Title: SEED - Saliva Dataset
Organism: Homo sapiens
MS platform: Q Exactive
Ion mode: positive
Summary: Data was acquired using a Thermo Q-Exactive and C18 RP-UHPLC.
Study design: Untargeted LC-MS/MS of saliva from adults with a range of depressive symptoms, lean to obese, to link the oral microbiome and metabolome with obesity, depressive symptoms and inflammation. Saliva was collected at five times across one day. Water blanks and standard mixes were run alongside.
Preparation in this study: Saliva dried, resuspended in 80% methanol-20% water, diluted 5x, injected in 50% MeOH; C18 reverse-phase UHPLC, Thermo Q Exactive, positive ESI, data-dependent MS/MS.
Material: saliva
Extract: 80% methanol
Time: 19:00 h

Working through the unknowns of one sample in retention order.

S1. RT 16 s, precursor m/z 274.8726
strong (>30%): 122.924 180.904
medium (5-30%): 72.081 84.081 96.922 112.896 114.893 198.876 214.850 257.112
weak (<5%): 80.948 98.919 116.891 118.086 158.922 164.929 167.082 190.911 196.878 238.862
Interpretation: Reads as inorganic or metal-containing ion.

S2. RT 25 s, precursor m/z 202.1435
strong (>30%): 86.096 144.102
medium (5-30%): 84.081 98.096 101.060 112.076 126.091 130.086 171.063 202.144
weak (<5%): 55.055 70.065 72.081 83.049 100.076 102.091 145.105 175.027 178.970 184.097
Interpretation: [M+H]+ of C10H19NO3; best candidate, uncertain: CC(=O)CC(C)NC(C(=O)O)C(C)C.
Ranked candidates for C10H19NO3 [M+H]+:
  CC(=O)CC(C)NC(C(=O)O)C(C)C: 54%
  not listed: 46%
Peak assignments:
  84.081 C5H10N+
  86.096 C5H12N+
  98.096 C6H12N+
  101.060 C5H9O2+
  112.076 C6H10NO+ loss of C4H10O2
  126.091 C7H12NO+ loss of C3H8O2
  130.086 C6H12NO2+ loss of C4H8O
  144.102 C7H14NO2+ loss of C3H6O
  202.144 precursor

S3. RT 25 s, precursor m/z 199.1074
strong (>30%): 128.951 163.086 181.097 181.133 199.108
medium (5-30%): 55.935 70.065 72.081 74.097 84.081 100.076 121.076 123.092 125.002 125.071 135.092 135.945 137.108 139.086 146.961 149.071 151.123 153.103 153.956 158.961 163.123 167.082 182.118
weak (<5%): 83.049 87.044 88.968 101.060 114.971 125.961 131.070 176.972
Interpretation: The ion is C9H15N2O3+.
Peak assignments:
  70.065 C4H8N+
  72.081 C4H10N+
  74.097 C4H12N+
  83.049 C5H7O+
  84.081 C5H10N+
  87.044 C4H7O2+
  100.076 C5H10NO+ loss of C4H5NO2
  101.060 C5H9O2+ loss of C4H6N2O
  121.076 C7H9N2+ loss of C2H6O3
  123.092 C7H11N2+ loss of C2H4O3
  125.071 C6H9N2O+ loss of C3H6O2
  131.070 C6H11O3+ loss of C3H4N2
  135.092 C8H11N2+ loss of CH2O2 + H2O
  137.108 C8H13N2+ loss of CH2O3
  139.086 C7H11N2O+ loss of C2H4O2
  149.071 C8H9N2O+ loss of CH6O2
  153.103 C8H13N2O+ loss of CH2O2
  163.086 C9H11N2O+ loss of 2 H2O
  167.082 C8H11N2O2+ loss of CH4O
  181.097 C9H13N2O2+ loss of H2O
  199.108 precursor

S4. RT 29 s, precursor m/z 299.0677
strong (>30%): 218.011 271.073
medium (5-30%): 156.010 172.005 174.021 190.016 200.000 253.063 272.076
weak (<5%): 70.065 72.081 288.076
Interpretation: Probably not a sample metabolite as such: iron adduct ion, FeC11H19N2O4+.

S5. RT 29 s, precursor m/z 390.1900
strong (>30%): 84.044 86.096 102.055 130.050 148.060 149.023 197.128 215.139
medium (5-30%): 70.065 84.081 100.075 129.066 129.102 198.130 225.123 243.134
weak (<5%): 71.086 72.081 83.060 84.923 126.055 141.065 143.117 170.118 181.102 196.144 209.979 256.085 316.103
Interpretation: Fragments with one fitting formula: 148.060 C5H10NO4+, 130.050 C5H8NO3+, 129.102 C6H13N2O+, 129.066 C5H9N2O2+, 102.055 C4H8NO2+, 100.075 C5H10NO+, 86.096 C5H12N+, 84.081 C5H10N+, 84.044 C4H6NO+, 70.065 C4H8N+. No confident formula. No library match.

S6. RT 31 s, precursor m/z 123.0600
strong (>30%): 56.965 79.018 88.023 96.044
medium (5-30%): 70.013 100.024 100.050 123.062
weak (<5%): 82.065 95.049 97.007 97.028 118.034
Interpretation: Losses from the precursor: H2O + NH3 to 88.023. No confident formula. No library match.

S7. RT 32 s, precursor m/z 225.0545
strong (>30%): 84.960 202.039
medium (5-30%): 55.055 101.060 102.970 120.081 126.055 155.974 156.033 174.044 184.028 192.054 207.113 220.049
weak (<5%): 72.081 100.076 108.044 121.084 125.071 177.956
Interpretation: Probably not a sample metabolite as such: calcium adduct ion, CaC8H13N2O3+.

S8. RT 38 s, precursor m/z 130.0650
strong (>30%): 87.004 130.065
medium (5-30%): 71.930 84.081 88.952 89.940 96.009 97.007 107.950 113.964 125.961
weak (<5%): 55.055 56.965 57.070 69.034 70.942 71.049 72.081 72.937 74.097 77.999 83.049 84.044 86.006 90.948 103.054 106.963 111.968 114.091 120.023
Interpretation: Best ion formula, uncertain: C9H8N+. This spectrum alone may not be enough to confirm it. Some main peaks are unassigned, so the spectrum may be mixed.
